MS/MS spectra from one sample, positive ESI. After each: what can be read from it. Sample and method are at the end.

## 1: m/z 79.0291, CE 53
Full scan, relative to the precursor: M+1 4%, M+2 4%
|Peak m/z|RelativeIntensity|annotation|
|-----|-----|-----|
|52.0187|999|C3H2N+|
|68.2452|110||
|76.9392|108||
|79.0297|123|C4H3N2+ precursor|
Call: Likely formula C4H2N2 ([M+H]+, ion C4H3N2+). A better scan would help confirm this. RT = 25.3 min.
Candidates for C4H2N2 [M+H]+, with the chance of each: fumaronitrile, N#CC=CC#N (0.38); 2-methylidenepropanedinitrile, C=C(C#N)C#N (0.05); not listed (0.57)

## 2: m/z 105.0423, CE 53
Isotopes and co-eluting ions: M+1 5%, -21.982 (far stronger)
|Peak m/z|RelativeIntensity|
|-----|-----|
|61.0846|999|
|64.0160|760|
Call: Tentative composition C4H6N2Na+. Another ion of the same compound would help confirm this. RT = 25.3 min

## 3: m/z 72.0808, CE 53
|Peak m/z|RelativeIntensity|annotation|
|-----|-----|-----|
|55.0548|301|C4H7+|
|56.0500|57|C3H6N+|
|56.1579|49||
|56.8159|47||
|57.0578|212||
|57.9324|55||
|60.4040|44||
|64.1458|46||
|64.6045|49||
|72.0811|999|C4H10N+ precursor|
Call: Likely formula C4H9N ([M+H]+, ion C4H10N+). RT = 25.2 min

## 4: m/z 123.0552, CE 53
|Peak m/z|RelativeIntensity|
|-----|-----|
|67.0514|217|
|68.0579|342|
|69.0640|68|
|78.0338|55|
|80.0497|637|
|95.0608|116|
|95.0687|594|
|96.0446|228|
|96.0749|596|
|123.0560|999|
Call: Nicotinamide, NC(=O)c1cccnc1; C6H6N2O, [M+H]+. No standard was run. The spectrum may be mixed. RT = 25.3 min

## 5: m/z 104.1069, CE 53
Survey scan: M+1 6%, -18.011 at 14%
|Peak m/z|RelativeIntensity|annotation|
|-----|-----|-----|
|58.0656|321|C3H8N+|
|59.0735|36||
|60.0813|466|C3H10N+|
|91.9511|25||
|104.1073|999|C5H14NO+ precursor|
Call: Tentatively Choline, C[N+](C)(C)CCO (C5H14NO, [M]+). Class: Organonitrogen compounds. RT = 25.3 min.
Candidates for C5H14NO [M]+, with the chance of each: Choline, C[N+](C)(C)CCO (0.67); not listed (0.33)

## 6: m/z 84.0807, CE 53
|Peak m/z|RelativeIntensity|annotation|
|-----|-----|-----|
|56.0046|129||
|56.0500|329|C3H6N+|
|84.0810|999|C5H10N+ precursor|
Call: Composition C5H10N+; not identified further. A better scan would help confirm this. The spectrum may be mixed. RT = 25.1 min.
Candidates for C5H11NO [M+H-H2O]+, with the chance of each: N-Butylformamide, CCCCNC=O (0.16); Diethylformamide, CCN(C=O)CC (0.03); not listed (0.81)

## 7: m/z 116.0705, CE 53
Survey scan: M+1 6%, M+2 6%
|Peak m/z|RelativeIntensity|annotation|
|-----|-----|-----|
|70.0655|999|C4H8N+|
|71.0131|106|C3H3O2+|
|75.9125|30||
|88.0396|104|C3H6NO2+|
|91.9527|27||
|116.0711|158|C5H10NO2+ precursor|
Call: Tentatively Proline, O=C(O)C1CCCN1 (C5H9NO2, [M+H]+). Class: Carboxylic acids and derivatives. RT = 25.2 min.
Candidates for C5H9NO2 [M+H]+, with the chance of each: Proline, O=C(O)C1CCCN1 (0.59); not listed (0.41)

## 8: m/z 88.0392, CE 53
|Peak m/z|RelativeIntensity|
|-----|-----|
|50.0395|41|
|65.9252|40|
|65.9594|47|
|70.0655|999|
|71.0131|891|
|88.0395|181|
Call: Composition C3H6NO2+; not identified further. The spectrum may be mixed. RT = 25.2 min

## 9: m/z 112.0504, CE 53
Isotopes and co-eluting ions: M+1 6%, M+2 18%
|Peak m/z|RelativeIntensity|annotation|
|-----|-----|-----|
|80.0745|115||
|95.0244|447|C4H3N2O+|
|109.4286|150||
|112.0508|999|C4H6N3O+ precursor|
Call: Likely formula C4H5N3O ([M+H]+, ion C4H6N3O+). A better scan would help confirm this. RT = 25.2 min.
Candidates for C4H5N3O [M+H]+, with the chance of each: Cytosine, N=c1ccnc(O)[nH]1 (0.31); Imexon, NC1=NC(=O)N2CC12 (0.04); not listed (0.65)

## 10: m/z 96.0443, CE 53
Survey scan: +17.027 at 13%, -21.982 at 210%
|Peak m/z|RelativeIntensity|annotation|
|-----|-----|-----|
|63.6530|50||
|68.0497|57|C4H6N+|
|79.0419|276|C5H5N+•|
|96.0447|999|C5H6NO+ precursor|
Call: Composition C5H6NO+; not identified further. Possibly formed in the source. RT = 25.2 min

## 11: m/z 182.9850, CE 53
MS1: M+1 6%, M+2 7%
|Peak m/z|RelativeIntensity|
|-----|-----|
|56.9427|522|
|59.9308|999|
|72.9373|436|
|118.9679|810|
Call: Likely inorganic or metal-containing ion. RT = 25.1 min

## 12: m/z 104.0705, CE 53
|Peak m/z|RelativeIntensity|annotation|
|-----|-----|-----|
|58.0656|612|C3H8N+|
|59.0733|74||
|60.0812|999|C3H10N+|
|104.0717|37|C4H10NO2+ precursor|
Call: Likely formula C4H9NO2 ([M+H]+, ion C4H10NO2+). The spectrum may be mixed. RT = 25.3 min

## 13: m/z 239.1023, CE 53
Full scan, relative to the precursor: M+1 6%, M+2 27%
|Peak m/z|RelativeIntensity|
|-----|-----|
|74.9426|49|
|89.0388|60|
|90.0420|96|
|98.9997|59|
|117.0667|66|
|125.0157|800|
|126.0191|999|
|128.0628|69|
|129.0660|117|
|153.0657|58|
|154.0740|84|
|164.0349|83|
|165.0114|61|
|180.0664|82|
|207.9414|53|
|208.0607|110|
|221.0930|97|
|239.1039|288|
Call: Composition C13H17ClNO+; not identified further. The selected precursor is its M+1 isotope peak. RT = 25.3 min

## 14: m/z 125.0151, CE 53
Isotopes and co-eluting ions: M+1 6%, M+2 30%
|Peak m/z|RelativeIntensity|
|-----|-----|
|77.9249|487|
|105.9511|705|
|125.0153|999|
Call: Tentative composition C7H6Cl+. A better scan would help confirm this. RT = 25.2 min

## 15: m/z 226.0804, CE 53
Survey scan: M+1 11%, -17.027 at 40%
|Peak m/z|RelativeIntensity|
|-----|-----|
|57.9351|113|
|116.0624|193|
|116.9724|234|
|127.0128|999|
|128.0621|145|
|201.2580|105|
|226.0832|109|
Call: Composition C12H15ClNO+; not identified further. The selected precursor is its M+2 isotope peak. RT = 25.2 min

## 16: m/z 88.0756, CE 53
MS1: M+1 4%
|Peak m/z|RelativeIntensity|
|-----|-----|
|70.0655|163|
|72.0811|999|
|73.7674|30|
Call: Likely formula C4H9NO ([M+H]+, ion C4H10NO+). RT = 25.2 min

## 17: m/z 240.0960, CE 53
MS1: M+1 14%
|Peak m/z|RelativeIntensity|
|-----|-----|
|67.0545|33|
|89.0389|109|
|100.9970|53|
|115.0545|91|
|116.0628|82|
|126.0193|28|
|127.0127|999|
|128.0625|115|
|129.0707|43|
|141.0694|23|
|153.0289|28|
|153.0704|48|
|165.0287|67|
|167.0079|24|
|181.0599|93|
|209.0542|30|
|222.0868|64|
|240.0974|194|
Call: Composition C13H17ClNO+; not identified further. The selected precursor is its M+2 isotope peak. RT = 25.3 min

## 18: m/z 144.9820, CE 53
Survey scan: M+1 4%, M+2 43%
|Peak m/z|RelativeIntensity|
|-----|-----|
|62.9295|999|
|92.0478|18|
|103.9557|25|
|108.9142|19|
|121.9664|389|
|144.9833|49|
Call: Likely inorganic or metal-containing ion. RT = 25.1 min

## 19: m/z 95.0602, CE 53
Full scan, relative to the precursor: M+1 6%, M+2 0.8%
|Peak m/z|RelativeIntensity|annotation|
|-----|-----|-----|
|54.0344|999|C3H4N+|
|63.8411|24||
|69.5366|28||
|76.5601|29||
|87.1329|28||
|95.0607|42|C5H7N2+ precursor|
Call: Composition C5H7N2+; not identified further. A better scan would help confirm this. RT = 25.2 min

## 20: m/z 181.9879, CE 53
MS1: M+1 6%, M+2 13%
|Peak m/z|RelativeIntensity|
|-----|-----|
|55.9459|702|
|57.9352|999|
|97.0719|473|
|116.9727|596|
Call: Likely inorganic or metal-containing ion. A better scan would help confirm this. RT = 25.1 min

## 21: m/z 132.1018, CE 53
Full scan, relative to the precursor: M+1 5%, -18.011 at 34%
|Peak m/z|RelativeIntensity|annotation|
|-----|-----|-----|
|53.4289|117||
|61.1061|128||
|63.3435|129||
|80.1555|139||
|86.0967|999|C5H12N+|
|87.9520|139||
|123.9010|142||
Call: Likely formula C6H13NO2 ([M+H]+, ion C6H14NO2+). Class: Carboxylic acids and derivatives. RT = 25.2 min.
Candidates for C6H13NO2 [M+H]+, with the chance of each: Isoleucine, CCC(C)C(N)C(=O)O (0.27); Leucine, CC(C)CC(N)C(=O)O (0.05); not listed (0.68)

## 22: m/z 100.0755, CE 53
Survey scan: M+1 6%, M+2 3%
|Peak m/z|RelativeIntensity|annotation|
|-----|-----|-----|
|51.5319|215||
|56.3910|176||
|58.0291|616|C2H4NO+|
|59.0326|342||
|60.0449|999|C2H6NO+|
Call: Composition C5H10NO+; not identified further. RT = 25.2 min

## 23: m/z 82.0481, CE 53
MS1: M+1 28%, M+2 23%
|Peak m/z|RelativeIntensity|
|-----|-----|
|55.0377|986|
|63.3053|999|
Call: Composition C4H5N2+; not identified further. The selected precursor is its M+1 isotope peak. RT = 25.3 min

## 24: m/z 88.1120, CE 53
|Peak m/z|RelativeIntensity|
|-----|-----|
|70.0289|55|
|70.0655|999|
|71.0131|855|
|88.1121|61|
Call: Composition C5H14N+; not identified further. The spectrum may be mixed. RT = 25.3 min

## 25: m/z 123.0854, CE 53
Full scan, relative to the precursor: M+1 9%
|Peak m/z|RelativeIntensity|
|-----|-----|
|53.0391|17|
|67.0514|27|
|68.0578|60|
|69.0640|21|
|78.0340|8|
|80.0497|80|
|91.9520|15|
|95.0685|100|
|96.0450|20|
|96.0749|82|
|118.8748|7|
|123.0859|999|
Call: Mass differences fit HCN to 96.0749. RT = 25.3 min

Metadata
Sample origin: Rattus norvegicus
Instrument: Thermo Q Exactive Orbitrap
Treatment: vehicle (saline)
Health: control (group housed)
Material: serum
Time: 3 weeks treatment
This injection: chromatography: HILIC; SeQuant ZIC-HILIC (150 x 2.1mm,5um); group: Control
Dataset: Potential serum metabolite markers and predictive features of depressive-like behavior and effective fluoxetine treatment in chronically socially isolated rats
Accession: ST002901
